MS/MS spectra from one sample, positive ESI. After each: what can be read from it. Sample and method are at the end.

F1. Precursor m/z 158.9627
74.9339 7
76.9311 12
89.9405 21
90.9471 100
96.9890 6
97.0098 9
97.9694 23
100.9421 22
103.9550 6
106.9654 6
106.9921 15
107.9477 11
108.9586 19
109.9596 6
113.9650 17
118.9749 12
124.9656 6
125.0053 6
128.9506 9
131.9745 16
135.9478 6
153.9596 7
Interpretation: Reads as inorganic or metal-containing ion. Confidence 0.80. RT 0.2 min.

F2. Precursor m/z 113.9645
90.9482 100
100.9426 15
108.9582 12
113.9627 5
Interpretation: Probably not a sample metabolite as such: iron adduct ion, FeC2H4NO+. Confidence 0.96. RT 0.2 min.

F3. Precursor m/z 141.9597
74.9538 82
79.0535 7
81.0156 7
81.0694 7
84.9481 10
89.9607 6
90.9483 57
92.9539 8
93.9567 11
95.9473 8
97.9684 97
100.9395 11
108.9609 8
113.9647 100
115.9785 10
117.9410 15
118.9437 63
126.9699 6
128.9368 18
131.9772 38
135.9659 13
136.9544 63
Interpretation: Reads as inorganic or metal-containing ion. Confidence 0.80. RT 0.3 min.

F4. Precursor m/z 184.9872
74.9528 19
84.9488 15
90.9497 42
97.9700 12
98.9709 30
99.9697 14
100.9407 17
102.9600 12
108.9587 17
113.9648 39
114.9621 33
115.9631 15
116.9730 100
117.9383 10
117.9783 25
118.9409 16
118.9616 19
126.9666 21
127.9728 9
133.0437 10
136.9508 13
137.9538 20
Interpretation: Unknown. RT 0.3 min.

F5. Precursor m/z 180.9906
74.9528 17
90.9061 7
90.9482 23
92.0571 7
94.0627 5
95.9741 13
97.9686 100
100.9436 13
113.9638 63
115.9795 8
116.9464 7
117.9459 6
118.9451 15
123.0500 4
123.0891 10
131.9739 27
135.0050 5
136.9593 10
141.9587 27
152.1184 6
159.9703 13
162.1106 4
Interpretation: Reads as inorganic or metal-containing ion. Confidence 0.80. RT 0.3 min.

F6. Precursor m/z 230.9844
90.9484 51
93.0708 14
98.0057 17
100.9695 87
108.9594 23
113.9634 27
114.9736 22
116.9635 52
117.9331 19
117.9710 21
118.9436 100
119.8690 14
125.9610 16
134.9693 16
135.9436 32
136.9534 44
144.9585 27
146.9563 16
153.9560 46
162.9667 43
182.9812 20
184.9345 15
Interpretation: Precursor loses CH4S to 182.9812. RT 1.8 min.

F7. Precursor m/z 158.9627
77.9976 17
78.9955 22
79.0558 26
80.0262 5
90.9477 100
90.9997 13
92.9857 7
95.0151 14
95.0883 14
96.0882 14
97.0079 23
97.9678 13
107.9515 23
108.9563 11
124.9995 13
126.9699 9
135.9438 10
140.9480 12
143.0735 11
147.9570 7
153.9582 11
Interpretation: Precursor loses HPO3 to 78.9955. RT 2.2 min.

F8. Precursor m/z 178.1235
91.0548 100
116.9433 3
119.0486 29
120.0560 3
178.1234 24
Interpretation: The ion is C11H16NO+. A better scan would help confirm this. Confidence 0.94. RT 2.3 min.
Annotated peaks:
  178.1234 C11H16NO+ (precursor)
  119.0486 C8H7O+
  91.0548 C7H7+

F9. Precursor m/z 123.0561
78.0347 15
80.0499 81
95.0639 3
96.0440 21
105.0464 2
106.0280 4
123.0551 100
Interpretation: [M+H]+ of C6H6N2O, probably Nicotinamide, NC(=O)c1cccnc1. Confidence 0.90. RT 2.4 min.
Chance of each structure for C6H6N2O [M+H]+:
  90% Nicotinamide, NC(=O)c1cccnc1
  10% not listed
Annotated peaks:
  123.0551 C6H7N2O+ (precursor)
  106.0280 C6H4NO+
  96.0440 C5H6NO+
  80.0499 C5H6N+
  78.0347 C5H4N+

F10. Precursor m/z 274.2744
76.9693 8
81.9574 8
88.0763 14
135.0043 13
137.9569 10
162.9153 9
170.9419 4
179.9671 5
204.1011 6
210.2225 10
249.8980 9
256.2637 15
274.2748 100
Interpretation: The ion is C16H36NO2+. RT 3.0 min.

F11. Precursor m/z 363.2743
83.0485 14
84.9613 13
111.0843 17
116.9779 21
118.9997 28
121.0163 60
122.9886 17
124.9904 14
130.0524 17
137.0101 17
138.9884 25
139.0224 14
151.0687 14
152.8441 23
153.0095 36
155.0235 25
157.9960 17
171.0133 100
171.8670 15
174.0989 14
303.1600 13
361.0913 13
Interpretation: Unknown. RT 3.1 min.

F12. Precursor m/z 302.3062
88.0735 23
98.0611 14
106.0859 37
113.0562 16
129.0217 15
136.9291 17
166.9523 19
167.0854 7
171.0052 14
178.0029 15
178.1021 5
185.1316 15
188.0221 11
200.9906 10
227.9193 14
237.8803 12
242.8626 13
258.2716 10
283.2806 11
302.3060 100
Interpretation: Ion formula probably C18H40NO2+. Much of the strong signal is not assigned to this ion. RT 3.3 min.

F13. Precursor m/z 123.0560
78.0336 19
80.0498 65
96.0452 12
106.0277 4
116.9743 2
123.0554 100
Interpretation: [M+H]+ of C6H6N2O, probably Nicotinamide, NC(=O)c1cccnc1. Likely class: Pyridines and derivatives. Confidence 0.89. RT 3.5 min.
Chance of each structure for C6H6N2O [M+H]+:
  89% Nicotinamide, NC(=O)c1cccnc1
  11% not listed
Annotated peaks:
  123.0554 C6H7N2O+ (precursor)
  106.0277 C6H4NO+
  96.0452 C5H6NO+
  80.0498 C5H6N+
  78.0336 C5H4N+

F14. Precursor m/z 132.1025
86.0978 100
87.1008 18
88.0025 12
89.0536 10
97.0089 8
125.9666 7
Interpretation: Precursor loses CH2O2 to 86.0978. Fragments with one fitting formula: 86.0978 C5H12N+. Formula candidates: C6H14NO2+ (score 0.34, explains 38%). RT 3.7 min.

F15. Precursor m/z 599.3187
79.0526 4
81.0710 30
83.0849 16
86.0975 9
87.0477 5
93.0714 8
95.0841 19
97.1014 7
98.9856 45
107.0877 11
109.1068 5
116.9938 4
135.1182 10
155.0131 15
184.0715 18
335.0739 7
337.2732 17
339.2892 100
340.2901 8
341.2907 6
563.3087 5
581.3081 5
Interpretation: Ion C27H52O12P+, likely [M+H]+ of C27H51O12P; structure open. Confidence 0.95. RT 4.0 min.
Annotated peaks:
  581.3081 C27H50O11P+
  339.2892 C21H39O3+
  337.2732 C21H37O3+
  335.0739 C9H20O11P+
  135.1182 C10H15+
  98.9856 H4O4P+
  97.1014 C7H13+
  95.0841 C7H11+
  93.0714 C7H9+
  83.0849 C6H11+
  81.0710 C6H9+
  79.0526 C6H7+

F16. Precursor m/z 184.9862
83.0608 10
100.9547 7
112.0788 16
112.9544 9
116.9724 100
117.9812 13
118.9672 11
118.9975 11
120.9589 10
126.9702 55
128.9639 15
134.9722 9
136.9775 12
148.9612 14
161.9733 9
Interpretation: Reads as inorganic or metal-containing ion. Confidence 0.80. RT 4.3 min.

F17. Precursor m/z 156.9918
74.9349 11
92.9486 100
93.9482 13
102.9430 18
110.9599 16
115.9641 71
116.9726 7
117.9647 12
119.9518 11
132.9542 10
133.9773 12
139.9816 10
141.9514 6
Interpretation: Reads as inorganic or metal-containing ion. Confidence 0.80. RT 5.0 min.

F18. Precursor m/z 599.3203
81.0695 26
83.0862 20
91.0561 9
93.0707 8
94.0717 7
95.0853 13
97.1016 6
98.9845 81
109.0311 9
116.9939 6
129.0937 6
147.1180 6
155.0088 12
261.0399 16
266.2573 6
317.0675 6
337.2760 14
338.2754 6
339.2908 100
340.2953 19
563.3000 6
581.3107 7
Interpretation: Ion C27H52O12P+, likely [M+H]+ of C27H51O12P; structure open. Confidence 0.95. RT 5.0 min.
Annotated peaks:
  581.3107 C27H50O11P+
  563.3000 C27H48O10P+
  339.2908 C21H39O3+
  337.2760 C21H37O3+
  155.0088 C3H8O5P+
  147.1180 C11H15+
  98.9845 H4O4P+
  97.1016 C7H13+
  95.0853 C7H11+
  93.0707 C7H9+
  91.0561 C7H7+
  83.0862 C6H11+
  81.0695 C6H9+

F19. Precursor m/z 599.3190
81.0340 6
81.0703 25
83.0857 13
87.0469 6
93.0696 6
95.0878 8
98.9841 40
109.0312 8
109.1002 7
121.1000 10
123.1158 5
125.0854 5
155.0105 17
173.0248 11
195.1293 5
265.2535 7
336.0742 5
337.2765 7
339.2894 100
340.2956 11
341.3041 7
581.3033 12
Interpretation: Tentatively the lipid LPI 18:1 (C27H51O12P, [M+H]+). Confidence 0.50. RT 6.1 min.
Annotated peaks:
  581.3033 C27H50O11P+
  341.3041 C21H41O3+
  339.2894 C21H39O3+
  337.2765 C21H37O3+
  265.2535 C18H33O+
  155.0105 C3H8O5P+
  123.1158 C9H15+
  121.1000 C9H13+
  109.1002 C8H13+
  98.9841 H4O4P+
  93.0696 C7H9+
  83.0857 C6H11+
  81.0703 C6H9+
  81.0340 C5H5O+

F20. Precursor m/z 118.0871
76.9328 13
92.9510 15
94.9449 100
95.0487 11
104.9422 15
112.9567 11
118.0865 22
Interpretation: Ion formula probably C5H12NO2+. Much of the strong signal is not assigned to this ion. RT 6.1 min.

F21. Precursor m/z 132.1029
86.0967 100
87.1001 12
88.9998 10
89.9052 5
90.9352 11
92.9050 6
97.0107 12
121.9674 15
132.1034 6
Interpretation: Ion C6H14NO2+, likely [M+H]+ of C6H13NO2; structure open. Likely class: Carboxylic acids and derivatives. A better scan would help confirm this. Confidence 0.93. RT 6.4 min.
Chance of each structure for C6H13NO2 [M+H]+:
  47% Leucine, CC(C)CC(N)C(=O)O
  6% Isoleucine, CCC(C)C(N)C(=O)O
  47% not listed
Annotated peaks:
  132.1034 C6H14NO2+ (precursor)
  86.0967 C5H12N+

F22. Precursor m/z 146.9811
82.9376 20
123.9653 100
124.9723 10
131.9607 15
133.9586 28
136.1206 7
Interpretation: Reads as inorganic or metal-containing ion. Confidence 0.80. RT 6.8 min.

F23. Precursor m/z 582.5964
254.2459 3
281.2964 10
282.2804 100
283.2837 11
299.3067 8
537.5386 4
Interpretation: Ion formula probably C36H76N3O2+. Confidence 0.51. RT 7.0 min.
Chance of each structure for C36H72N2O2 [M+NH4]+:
  43% N-[2-(hexadecanoylamino)ethyl]octadecanamide, CCCCCCCCCCCCCCCCCC(=O)NCCNC(=O)CCCCCCCCCCCCCCC
  57% not listed
Annotated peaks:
  537.5386 C34H69N2O2+
  299.3067 C18H39N2O+
  282.2804 C18H36NO+
  281.2964 C18H37N2+

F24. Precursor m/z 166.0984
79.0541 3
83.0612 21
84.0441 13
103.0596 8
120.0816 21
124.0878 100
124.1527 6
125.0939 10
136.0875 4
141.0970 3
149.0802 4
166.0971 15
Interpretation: Ion C8H12N3O+, likely [M+H]+ of C8H11N3O; structure open. A better scan would help confirm this. Confidence 0.79. RT 7.3 min.
Annotated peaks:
  166.0971 C8H12N3O+ (precursor)
  124.0878 C6H10N3+
  84.0441 C4H6NO+
  83.0612 C4H7N2+

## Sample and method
Acquired on: maXis
Preparation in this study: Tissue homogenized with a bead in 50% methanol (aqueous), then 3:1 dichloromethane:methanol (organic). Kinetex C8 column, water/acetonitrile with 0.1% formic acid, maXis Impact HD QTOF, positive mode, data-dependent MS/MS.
This injection: run type: pooled QC; method: aqueous extract
Study: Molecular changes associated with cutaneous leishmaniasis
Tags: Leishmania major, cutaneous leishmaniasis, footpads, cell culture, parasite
